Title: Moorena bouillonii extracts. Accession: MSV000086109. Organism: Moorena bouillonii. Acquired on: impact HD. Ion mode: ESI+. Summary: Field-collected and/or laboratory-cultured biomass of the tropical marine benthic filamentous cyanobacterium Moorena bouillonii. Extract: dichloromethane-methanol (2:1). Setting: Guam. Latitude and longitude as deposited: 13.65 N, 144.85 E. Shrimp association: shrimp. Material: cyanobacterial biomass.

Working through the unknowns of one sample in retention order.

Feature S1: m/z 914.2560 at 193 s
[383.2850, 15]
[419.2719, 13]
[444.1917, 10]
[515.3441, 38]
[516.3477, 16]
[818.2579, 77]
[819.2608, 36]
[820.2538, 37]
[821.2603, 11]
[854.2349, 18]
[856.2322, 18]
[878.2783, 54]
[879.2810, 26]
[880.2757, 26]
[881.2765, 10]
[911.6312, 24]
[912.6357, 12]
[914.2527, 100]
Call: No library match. Formula: undetermined. Losses from the precursor: HCl to 878.2783, C2H4O2 to 854.2349.

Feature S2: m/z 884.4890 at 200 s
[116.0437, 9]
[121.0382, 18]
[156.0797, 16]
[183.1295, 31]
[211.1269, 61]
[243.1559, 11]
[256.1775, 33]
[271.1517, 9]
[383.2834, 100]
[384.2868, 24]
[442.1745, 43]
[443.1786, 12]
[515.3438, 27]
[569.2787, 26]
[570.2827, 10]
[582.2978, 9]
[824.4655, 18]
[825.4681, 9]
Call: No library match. Formula: undetermined. Losses from the precursor: C2H4O2 to 824.4655.

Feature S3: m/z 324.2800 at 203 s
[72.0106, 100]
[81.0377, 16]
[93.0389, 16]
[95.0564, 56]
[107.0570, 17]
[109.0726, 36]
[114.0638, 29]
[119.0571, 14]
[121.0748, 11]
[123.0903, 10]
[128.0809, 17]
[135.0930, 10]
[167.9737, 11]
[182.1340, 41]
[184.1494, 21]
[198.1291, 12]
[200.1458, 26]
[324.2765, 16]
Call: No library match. Formula: undetermined.

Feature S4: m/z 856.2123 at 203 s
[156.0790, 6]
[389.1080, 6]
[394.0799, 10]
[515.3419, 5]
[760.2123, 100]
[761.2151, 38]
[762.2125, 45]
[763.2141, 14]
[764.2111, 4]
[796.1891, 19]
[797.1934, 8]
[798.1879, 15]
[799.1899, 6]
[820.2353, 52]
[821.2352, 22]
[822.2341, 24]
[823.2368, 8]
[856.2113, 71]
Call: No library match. Formula: undetermined. Losses from the precursor: HCl to 820.2353, C2H4O2 to 796.1891.

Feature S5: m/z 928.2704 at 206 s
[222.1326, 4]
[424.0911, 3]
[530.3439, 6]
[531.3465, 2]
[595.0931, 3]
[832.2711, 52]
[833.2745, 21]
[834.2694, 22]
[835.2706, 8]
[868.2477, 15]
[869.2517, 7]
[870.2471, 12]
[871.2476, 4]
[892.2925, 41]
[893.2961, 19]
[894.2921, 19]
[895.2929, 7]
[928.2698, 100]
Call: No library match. Formula: undetermined. Losses from the precursor: HCl to 892.2925, C2H4O2 to 868.2477.

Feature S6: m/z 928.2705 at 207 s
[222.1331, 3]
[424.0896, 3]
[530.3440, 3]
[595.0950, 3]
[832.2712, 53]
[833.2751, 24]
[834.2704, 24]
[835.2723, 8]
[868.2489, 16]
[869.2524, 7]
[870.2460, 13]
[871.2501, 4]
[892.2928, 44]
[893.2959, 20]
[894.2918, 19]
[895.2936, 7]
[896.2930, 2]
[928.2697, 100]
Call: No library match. Formula: undetermined. Losses from the precursor: HCl to 892.2928, C2H4O2 to 868.2489.

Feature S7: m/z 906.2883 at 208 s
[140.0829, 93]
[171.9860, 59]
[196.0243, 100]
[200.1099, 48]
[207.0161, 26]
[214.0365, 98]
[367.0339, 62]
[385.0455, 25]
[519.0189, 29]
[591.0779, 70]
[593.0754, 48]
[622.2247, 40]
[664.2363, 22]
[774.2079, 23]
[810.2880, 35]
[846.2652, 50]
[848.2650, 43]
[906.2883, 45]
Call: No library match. Formula: undetermined. Losses from the precursor: C2H4O2 to 846.2652.

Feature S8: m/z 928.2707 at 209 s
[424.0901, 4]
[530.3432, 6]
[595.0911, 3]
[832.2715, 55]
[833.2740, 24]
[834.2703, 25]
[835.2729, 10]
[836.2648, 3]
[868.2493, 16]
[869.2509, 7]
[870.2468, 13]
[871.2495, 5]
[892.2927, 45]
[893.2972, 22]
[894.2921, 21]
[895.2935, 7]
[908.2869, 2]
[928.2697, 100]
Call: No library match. Formula: undetermined. Losses from the precursor: HCl to 892.2927, C2H4O2 to 868.2493.

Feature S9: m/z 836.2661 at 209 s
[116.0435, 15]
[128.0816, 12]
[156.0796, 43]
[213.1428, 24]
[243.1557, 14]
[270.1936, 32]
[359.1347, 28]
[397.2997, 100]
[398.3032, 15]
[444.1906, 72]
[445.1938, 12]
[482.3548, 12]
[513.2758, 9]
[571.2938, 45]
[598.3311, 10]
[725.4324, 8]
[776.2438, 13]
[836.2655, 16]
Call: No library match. Formula: undetermined. Losses from the precursor: C2H4O2 to 776.2438. By mass alone: 128.0816 C5H10N3O+.

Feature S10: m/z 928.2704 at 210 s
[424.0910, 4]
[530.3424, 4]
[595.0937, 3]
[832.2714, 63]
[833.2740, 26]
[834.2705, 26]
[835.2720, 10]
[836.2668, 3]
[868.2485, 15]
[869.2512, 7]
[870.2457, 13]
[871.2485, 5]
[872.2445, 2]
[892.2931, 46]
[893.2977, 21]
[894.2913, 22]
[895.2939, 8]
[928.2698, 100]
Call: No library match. Formula: undetermined. Losses from the precursor: HCl to 892.2931, C2H4O2 to 868.2485.

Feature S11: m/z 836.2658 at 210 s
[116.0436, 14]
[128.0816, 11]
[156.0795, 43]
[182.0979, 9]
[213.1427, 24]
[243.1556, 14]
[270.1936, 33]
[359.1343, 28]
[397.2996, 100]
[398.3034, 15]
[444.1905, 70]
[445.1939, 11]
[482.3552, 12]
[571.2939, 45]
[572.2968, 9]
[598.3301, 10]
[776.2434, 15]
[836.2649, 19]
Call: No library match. Formula: undetermined. Losses from the precursor: C2H4O2 to 776.2434. By mass alone: 128.0816 C5H10N3O+.

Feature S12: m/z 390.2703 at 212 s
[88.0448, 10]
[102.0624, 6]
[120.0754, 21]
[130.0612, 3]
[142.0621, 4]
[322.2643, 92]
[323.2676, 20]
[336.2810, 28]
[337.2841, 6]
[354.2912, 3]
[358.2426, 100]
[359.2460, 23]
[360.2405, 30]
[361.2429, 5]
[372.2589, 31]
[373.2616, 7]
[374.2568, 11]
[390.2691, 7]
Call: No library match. Formula: undetermined. Losses from the precursor: H2O to 372.2589, CH4O to 358.2426.

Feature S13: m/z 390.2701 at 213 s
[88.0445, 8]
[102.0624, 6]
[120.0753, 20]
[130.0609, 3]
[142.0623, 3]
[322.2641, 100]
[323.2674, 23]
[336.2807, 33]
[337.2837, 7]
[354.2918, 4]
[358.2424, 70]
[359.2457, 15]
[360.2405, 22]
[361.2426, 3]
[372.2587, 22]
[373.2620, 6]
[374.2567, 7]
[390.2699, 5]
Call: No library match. Formula: undetermined. Losses from the precursor: H2O to 372.2587, CH4O to 358.2424.

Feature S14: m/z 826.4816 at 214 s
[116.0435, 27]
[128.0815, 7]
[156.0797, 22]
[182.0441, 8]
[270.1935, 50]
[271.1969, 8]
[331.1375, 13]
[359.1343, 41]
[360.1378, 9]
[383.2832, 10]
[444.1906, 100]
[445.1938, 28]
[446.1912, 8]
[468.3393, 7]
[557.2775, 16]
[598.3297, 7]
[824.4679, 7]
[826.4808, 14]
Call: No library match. Formula: undetermined. By mass alone: 128.0815 C5H10N3O+.

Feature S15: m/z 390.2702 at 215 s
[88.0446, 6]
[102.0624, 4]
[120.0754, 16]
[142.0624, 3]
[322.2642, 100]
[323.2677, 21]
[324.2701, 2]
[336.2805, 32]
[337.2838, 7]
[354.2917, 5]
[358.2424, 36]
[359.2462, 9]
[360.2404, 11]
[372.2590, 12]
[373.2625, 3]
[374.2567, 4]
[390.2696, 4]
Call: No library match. Formula: undetermined. Losses from the precursor: H2O to 372.2590, CH4O to 358.2424.

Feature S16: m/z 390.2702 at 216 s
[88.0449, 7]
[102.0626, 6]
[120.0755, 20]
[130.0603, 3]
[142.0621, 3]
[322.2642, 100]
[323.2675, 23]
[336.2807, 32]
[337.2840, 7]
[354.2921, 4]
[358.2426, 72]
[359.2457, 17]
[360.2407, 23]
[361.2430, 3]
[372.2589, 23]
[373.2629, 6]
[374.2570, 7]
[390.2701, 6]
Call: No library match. Formula: undetermined. Losses from the precursor: H2O to 372.2589, CH4O to 358.2426.

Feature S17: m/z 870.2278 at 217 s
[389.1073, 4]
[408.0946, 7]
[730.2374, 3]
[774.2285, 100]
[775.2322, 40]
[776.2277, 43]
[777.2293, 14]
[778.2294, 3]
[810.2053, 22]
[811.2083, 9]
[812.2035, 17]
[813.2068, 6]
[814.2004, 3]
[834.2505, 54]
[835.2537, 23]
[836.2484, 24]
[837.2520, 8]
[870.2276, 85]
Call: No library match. Formula: undetermined. Losses from the precursor: HCl to 834.2505, C2H4O2 to 810.2053.

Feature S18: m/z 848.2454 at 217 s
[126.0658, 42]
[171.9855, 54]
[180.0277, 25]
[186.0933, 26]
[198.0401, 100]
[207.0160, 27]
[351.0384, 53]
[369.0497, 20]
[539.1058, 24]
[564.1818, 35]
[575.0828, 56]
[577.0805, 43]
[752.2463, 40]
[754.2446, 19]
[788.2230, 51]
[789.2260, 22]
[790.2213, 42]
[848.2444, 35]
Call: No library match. Formula: undetermined. Losses from the precursor: C2H4O2 to 788.2230. By mass alone: 126.0658 C5H8N3O+.

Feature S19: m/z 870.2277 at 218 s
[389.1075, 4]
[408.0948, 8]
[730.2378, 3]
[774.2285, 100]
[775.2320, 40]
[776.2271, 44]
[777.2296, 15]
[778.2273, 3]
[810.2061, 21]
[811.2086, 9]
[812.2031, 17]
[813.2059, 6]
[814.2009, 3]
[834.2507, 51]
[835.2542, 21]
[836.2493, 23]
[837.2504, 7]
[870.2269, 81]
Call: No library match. Formula: undetermined. Losses from the precursor: HCl to 834.2507, C2H4O2 to 810.2061.

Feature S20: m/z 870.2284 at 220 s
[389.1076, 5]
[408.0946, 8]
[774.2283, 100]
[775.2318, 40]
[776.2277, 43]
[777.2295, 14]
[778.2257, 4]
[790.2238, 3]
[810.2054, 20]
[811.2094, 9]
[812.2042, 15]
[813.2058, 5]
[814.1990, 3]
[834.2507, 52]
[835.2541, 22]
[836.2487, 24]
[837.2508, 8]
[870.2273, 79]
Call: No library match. Formula: undetermined. Losses from the precursor: HCl to 834.2507, C2H4O2 to 810.2054.

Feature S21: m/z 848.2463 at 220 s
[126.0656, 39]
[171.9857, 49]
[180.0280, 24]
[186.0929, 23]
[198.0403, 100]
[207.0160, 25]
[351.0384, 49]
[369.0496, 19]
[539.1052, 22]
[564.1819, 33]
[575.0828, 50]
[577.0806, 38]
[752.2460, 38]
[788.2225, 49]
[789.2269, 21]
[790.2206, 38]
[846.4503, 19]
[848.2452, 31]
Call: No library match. Formula: undetermined. Losses from the precursor: C2H4O2 to 788.2225. By mass alone: 126.0656 C5H8N3O+.

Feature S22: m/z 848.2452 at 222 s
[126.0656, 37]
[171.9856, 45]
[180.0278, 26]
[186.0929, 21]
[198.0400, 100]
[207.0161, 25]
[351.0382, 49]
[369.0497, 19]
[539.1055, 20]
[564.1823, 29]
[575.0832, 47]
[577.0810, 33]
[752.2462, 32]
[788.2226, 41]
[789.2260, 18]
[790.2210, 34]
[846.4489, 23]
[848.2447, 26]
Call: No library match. Formula: undetermined. Losses from the precursor: C2H4O2 to 788.2226. By mass alone: 126.0656 C5H8N3O+.

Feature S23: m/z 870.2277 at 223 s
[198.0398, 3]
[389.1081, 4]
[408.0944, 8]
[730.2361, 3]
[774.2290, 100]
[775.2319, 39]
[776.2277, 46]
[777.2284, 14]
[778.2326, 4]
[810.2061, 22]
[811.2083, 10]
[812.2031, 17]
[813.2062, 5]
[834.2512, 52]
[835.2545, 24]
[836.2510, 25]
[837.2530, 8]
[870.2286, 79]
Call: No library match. Formula: undetermined. Losses from the precursor: HCl to 834.2512, C2H4O2 to 810.2061.

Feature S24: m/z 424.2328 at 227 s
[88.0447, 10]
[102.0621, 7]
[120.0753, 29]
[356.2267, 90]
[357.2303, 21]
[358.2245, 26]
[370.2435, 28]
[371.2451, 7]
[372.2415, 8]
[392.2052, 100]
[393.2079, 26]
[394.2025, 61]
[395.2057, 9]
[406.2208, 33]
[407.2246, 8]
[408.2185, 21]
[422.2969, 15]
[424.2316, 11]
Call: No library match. Formula: undetermined. Losses from the precursor: H2O to 406.2208, CH4O to 392.2052.

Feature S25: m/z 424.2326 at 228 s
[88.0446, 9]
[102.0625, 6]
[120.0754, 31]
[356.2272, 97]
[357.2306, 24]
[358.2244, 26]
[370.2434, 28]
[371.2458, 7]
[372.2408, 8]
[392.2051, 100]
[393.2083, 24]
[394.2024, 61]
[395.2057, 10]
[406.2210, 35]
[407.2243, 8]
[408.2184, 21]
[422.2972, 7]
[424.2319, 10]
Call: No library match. Formula: undetermined. Losses from the precursor: H2O to 406.2210, CH4O to 392.2051.
